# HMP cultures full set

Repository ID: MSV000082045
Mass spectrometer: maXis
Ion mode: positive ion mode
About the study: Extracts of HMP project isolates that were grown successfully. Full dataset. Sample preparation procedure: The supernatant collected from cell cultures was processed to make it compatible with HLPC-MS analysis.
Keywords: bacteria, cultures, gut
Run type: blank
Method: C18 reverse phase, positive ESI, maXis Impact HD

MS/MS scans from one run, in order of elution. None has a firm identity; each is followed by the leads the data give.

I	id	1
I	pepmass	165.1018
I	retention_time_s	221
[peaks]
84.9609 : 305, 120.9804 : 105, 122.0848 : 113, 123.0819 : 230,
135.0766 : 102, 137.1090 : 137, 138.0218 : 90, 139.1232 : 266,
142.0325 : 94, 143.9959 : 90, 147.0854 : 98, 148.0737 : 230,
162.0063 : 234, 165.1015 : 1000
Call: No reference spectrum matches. No confident formula. Losses from the precursor: NH3 to 148.0737.

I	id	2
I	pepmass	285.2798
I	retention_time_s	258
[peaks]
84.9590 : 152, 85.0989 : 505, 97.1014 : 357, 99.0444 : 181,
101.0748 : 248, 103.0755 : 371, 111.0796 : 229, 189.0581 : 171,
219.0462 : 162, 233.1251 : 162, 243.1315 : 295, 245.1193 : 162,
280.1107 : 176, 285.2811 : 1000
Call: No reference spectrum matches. No confident formula. Small ions: 97.1014 C7H13+.

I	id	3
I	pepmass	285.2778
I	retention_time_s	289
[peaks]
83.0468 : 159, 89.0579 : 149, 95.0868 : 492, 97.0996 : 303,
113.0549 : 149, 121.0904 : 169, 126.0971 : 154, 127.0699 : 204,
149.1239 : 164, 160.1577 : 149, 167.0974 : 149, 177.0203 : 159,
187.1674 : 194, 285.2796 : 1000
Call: Tentative composition C18H37O2+. Much of the strong signal is not assigned to this ion.

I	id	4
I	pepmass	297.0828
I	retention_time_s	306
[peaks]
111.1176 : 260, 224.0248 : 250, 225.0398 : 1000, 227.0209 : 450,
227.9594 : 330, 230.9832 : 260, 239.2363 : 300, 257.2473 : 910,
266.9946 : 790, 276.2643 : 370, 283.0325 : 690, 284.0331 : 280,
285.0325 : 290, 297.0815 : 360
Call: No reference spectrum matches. No confident formula.

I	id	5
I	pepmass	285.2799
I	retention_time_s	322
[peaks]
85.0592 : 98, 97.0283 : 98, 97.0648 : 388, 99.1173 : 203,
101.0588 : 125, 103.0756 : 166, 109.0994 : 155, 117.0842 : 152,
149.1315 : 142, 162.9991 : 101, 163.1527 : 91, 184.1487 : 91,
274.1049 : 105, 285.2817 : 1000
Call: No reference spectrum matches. No confident formula. Small ions: 103.0756 C5H11O2+, 99.1173 C7H15+.

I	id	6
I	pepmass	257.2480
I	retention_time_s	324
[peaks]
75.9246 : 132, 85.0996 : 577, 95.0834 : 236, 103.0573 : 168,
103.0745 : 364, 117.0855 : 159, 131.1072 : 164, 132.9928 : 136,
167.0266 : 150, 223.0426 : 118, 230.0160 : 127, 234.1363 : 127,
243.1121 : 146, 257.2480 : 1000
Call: C16H33O2+; most likely C16H32O2 as [M+H]+. No structure assigned. Much of the strong signal is not assigned to this ion.

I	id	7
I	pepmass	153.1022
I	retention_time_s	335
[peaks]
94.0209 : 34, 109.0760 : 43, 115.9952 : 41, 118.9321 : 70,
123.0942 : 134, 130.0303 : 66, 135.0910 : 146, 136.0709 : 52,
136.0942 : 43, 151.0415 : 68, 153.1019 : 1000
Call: C8H13N2O+; most likely C8H12N2O as [M+H]+. No structure assigned.

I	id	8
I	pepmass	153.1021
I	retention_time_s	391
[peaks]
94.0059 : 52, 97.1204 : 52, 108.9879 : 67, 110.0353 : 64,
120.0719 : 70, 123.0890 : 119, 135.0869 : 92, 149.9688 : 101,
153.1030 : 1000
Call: Tentative composition C8H13N2O+.

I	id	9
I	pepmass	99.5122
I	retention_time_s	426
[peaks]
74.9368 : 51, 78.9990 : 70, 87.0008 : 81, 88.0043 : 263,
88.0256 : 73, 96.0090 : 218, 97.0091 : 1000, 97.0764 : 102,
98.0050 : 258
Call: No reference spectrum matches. No confident formula.
